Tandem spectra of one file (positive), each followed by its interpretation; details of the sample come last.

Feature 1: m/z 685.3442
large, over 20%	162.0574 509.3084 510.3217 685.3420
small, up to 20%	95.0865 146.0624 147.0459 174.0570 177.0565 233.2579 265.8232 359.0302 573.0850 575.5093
Best ion formula, uncertain: C32H54NaO14+. Another ion of the same compound would help confirm this. Elutes at 3.8 min.
Annotated peaks: 685.3420 C32H54NaO14+ precursor; 510.3217 C28H46O8+•; 509.3084 C26H46NaO8+ (loss of C6H8O6); 95.0865 C7H11+

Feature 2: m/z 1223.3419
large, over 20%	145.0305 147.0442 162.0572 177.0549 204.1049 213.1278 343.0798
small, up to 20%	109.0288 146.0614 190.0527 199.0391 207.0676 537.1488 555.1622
By mass alone: 109.0288 C6H5O2+. Elutes at 4.0 min.

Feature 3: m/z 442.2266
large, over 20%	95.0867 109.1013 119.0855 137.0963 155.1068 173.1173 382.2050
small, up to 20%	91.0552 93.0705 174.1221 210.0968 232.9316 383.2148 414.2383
Mass differences fit C2H4O2 to 382.2050. By mass alone: 119.0855 C9H11+, 109.1013 C8H13+, 93.0705 C7H9+, 91.0552 C7H7+. Formula candidates: C22H36NO6S+, score 0.40. Elutes at 4.5 min.

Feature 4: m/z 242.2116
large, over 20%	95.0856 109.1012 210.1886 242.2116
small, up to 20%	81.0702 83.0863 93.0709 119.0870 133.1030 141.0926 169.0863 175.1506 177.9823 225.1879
Best ion formula, uncertain: C14H28NO2+. This spectrum alone may not be enough to confirm it. Elutes at 4.6 min.

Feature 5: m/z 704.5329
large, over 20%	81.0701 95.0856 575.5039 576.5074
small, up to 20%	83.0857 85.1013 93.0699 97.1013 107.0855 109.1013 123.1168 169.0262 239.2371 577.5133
By mass alone: 123.1168 C9H15+, 109.1013 C8H13+, 107.0855 C8H11+, 97.1013 C7H13+, 95.0856 C7H11+, 93.0699 C7H9+, 85.1013 C6H13+, 83.0857 C6H11+, 81.0701 C6H9+. Elutes at 5.0 min.

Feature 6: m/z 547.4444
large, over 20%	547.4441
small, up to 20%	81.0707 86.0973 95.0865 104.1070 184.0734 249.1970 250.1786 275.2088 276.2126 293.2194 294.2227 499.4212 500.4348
By mass alone: 104.1070 C5H14NO+, 95.0865 C7H11+, 86.0973 C5H12N+, 81.0707 C6H9+. Elutes at 5.3 min.

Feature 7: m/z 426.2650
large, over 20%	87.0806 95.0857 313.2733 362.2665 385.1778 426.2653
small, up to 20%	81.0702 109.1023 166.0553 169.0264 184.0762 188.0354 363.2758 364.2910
By mass alone: 109.1023 C8H13+, 95.0857 C7H11+, 81.0702 C6H9+. Elutes at 5.4 min.

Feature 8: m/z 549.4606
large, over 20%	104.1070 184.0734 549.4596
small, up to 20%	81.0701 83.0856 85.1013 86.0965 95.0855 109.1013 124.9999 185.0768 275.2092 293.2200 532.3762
By mass alone: 109.1013 C8H13+, 104.1070 C5H14NO+, 95.0855 C7H11+, 86.0965 C5H12N+, 85.1013 C6H13+, 81.0701 C6H9+. Elutes at 5.4 min.

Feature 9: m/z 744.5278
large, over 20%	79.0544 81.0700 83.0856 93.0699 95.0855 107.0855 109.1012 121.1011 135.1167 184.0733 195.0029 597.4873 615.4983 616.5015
By mass alone: 135.1167 C10H15+, 121.1011 C9H13+, 109.1012 C8H13+, 107.0855 C8H11+, 95.0855 C7H11+, 93.0699 C7H9+, 83.0856 C6H11+, 81.0700 C6H9+, 79.0544 C6H7+. Elutes at 5.8 min.

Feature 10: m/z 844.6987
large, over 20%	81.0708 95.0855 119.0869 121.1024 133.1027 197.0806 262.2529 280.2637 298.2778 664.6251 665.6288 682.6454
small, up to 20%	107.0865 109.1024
Mass differences fit C6H10O5 to 682.6454. By mass alone: 107.0865 C8H11+, 95.0855 C7H11+, 81.0708 C6H9+. Elutes at 6.1 min.

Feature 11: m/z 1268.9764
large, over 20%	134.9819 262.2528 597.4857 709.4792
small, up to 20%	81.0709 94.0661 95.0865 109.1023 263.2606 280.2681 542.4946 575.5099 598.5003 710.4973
By mass alone: 95.0865 C7H11+, 94.0661 C6H8N+, 81.0709 C6H9+. Elutes at 6.7 min.

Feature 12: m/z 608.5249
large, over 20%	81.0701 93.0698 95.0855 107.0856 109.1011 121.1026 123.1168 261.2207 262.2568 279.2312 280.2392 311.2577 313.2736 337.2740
Likely formula C37H66O5 ([M+NH4]+, ion C37H70NO5+). Elutes at 6.8 min.
Annotated peaks: 337.2740 C21H37O3+; 313.2736 C19H37O3+; 311.2577 C19H35O3+; 279.2312 C18H31O2+; 261.2207 C18H29O+; 123.1168 C9H15+; 109.1011 C8H13+; 107.0856 C8H11+; 95.0855 C7H11+; 93.0698 C7H9+; 81.0701 C6H9+

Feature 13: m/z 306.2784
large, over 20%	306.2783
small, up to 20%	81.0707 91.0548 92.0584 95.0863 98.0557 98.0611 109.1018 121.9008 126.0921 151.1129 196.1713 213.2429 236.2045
Best ion formula, uncertain: C20H36NO+. Possibly formed in the source. Elutes at 6.8 min.
Annotated peaks: 306.2783 C20H36NO+ precursor; 126.0921 C7H12NO+ (loss of C13H24); 109.1018 C8H13+ (loss of C12H23NO); 98.0611 C5H8NO+; 95.0863 C7H11+; 91.0548 C7H7+; 81.0707 C6H9+

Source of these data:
Source: Zea mays
Instrument: Q-Exactive
Study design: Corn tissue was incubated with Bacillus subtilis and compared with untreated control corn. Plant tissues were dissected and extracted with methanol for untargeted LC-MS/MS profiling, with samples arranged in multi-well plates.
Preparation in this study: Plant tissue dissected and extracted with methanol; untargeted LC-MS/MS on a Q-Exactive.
Treatment: untreated control
Extract: methanol
Material: corn plant tissue
Title: Corn-Bacillus Interaction V
Keywords: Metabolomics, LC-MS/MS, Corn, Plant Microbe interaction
